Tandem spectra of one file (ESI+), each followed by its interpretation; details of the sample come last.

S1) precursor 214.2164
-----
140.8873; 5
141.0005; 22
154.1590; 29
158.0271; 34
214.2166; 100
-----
Tentative composition C13H28NO+. tR 257 s. CE 21.

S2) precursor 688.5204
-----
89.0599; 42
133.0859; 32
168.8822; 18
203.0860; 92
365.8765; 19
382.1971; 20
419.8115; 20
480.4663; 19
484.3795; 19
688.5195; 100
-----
Tentative composition C34H74NO12+. (p = 0.57). tR 258 s. CE 21.
Peak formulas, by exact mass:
89.0599 C4H9O2+
133.0859 C6H13O3+
203.0860 C16H11+
688.5195 precursor
Ranked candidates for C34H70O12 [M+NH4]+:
CCCCCCCCCCCCOCCOCCOCCOCCOCCOCCOCCOCCOCCOCCOCCO, p=0.20
other, p=0.80

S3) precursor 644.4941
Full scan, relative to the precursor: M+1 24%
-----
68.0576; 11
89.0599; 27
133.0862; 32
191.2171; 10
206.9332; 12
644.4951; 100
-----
C32H70NO11+; most likely C32H66O11 as [M+NH4]+. No structure assigned. (p = 0.81). tR 260 s. CE 21.
Peak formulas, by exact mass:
89.0599 C4H9O2+
133.0862 C6H13O3+
644.4951 precursor
Ranked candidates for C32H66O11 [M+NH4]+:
CCCCCCCCCCCCOCCOCCOCCOCCOCCOCCOCCOCCOCCOCCO, p=0.43
other, p=0.57

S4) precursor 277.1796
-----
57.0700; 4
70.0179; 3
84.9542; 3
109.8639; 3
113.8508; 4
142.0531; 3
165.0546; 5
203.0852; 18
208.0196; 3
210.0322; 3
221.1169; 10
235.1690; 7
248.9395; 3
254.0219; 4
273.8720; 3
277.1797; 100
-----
Tentative composition C17H25O3+. This scan alone may not settle the call. tR 260 s. CE 21.

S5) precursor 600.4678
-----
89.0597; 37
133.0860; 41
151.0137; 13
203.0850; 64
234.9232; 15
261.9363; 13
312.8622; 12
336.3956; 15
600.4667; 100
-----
Tentative composition C30H66NO10+. tR 260 s. CE 21.

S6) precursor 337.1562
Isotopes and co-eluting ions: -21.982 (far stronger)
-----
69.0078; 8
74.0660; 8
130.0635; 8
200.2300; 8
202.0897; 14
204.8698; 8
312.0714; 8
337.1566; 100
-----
Tentative composition C23H22NaO+. Another ion of the same compound would help confirm this. tR 264 s. CE 21.

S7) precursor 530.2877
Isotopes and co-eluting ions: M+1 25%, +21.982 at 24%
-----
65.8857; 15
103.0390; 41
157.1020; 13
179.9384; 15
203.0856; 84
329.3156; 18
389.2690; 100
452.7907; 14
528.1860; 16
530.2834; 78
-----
Precursor loses C2H8NO4P to 389.2690. No formula scored well. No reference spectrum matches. tR 265 s. CE 21.

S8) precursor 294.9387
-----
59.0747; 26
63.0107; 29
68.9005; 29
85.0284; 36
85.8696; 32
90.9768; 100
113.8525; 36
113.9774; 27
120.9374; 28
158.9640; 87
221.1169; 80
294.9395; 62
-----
Reads as inorganic or metal-containing ion. (p = 0.65). tR 265 s. CE 21.

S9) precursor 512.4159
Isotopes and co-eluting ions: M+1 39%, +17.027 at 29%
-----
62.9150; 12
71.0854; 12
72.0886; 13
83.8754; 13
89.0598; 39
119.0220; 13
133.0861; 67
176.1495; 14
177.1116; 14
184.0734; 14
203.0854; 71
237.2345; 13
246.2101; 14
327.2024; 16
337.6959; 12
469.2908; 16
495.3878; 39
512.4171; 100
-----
C26H58NO8+; most likely C26H54O8 as [M+NH4]+. No structure assigned. tR 266 s. CE 21.

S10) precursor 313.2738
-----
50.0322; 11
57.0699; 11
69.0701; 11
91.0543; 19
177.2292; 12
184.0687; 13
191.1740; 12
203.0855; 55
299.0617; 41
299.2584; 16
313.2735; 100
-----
Reads as siloxane background ion. This scan alone may not settle the call. (p = 0.93) The spectrum may be mixed. tR 266 s. CE 21.

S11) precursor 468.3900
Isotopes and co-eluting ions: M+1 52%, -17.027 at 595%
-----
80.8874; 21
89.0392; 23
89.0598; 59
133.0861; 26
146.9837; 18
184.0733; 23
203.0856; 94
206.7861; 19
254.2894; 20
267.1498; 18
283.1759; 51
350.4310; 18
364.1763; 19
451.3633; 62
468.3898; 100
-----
C24H54NO7+; most likely C24H50O7 as [M+NH4]+. No structure assigned. tR 267 s. CE 21.

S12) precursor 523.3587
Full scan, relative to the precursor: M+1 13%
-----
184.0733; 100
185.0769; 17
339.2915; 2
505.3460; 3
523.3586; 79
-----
Ion formula C26H53NO7P+; adduct and structure open. Class: Glycerophospholipids. What was isolated is the M+1 isotope of that ion. (p = 0.97). tR 269 s. CE 21.

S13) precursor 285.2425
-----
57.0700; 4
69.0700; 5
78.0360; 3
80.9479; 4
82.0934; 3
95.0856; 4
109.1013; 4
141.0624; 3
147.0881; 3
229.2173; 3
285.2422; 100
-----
Tentative composition C17H33O3+. tR 271 s. CE 21.

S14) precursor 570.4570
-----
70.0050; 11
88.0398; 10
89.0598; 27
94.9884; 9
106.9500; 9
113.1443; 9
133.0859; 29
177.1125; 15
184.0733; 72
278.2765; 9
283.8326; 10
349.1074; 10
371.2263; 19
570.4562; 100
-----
No formula scored well. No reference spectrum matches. tR 271 s. CE 21.

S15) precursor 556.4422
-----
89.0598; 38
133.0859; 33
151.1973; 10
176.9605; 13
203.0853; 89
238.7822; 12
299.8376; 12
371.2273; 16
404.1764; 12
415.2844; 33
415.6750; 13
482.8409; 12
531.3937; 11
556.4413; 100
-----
Tentative composition C28H62NO9+. tR 272 s. CE 21.

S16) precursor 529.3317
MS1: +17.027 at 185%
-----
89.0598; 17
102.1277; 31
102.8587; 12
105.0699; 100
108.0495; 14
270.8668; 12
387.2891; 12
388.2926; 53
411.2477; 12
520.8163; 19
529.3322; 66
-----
No formula scored well. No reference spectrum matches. tR 273 s. CE 21.

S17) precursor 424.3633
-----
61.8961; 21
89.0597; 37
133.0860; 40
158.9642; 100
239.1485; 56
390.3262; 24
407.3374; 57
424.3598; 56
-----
Precursor loses NH3 to 407.3374. No formula scored well. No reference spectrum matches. tR 274 s. CE 21.

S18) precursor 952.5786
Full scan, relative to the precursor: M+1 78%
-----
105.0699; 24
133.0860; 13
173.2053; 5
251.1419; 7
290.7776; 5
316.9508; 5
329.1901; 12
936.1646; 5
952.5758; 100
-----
No formula scored well. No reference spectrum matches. tR 276 s. CE 21.

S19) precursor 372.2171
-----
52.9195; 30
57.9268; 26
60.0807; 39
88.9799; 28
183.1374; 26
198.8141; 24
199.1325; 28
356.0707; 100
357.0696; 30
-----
Tentative composition C22H30NO4+. This scan alone may not settle the call. Much of the strong signal is not assigned to this ion. The spectrum may be mixed. tR 277 s. CE 21.

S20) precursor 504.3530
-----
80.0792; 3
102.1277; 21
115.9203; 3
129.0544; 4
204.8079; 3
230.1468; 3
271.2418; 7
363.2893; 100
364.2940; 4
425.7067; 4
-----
No formula scored well. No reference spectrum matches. The spectrum may be mixed. tR 278 s. CE 21.

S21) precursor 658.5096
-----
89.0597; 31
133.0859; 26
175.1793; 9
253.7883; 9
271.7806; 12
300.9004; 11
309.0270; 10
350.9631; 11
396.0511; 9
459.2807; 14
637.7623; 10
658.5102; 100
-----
Tentative composition C33H72NO11+. tR 282 s. CE 21.

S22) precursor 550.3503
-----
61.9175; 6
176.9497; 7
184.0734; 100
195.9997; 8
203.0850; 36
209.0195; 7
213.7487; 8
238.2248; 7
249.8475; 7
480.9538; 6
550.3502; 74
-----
C27H53NO8P+; most likely C27H52NO8P as [M+H]+. No structure assigned. Class: Glycerophospholipids. (p = 0.82). tR 285 s. CE 21.
Peak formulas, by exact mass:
184.0734 C5H15NO4P+
195.9997 C4H7NO6P+
203.0850 C16H11+
550.3502 precursor

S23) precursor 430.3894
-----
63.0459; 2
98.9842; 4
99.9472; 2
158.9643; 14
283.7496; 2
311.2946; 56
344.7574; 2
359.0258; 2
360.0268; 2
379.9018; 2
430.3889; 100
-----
Formula candidates: C25H52NO4+ (31% of fragment height). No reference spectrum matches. The spectrum may be mixed. tR 286 s. CE 21.

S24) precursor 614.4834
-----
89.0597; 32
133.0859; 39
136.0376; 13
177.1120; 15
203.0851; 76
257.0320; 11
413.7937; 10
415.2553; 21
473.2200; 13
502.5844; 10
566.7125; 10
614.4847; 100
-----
Tentative composition C31H68NO10+. tR 286 s. CE 21.

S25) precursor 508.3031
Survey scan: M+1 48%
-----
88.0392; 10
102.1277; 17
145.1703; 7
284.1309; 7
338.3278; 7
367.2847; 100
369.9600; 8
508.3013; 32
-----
Tentative composition C24H47NO8P+. Class: Glycerophospholipids. (p = 0.66). tR 287 s. CE 21.
Peak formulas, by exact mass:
88.0392 C3H6NO2+
102.1277 C6H16N+
367.2847 C22H39O4+
508.3013 precursor

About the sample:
Organism: Homo sapiens; human cytomegalovirus
Instrument: Thermo Orbitrap Exploris 240
Preparation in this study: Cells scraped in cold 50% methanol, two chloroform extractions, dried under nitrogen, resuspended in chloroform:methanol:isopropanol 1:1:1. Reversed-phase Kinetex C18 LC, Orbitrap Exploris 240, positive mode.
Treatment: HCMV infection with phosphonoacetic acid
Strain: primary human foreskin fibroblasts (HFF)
Dose: 100 ug/mL
Material: cultured primary fibroblast cells
Time: 72 hours post infection
Method: positive mode, reversed phase C18
Study: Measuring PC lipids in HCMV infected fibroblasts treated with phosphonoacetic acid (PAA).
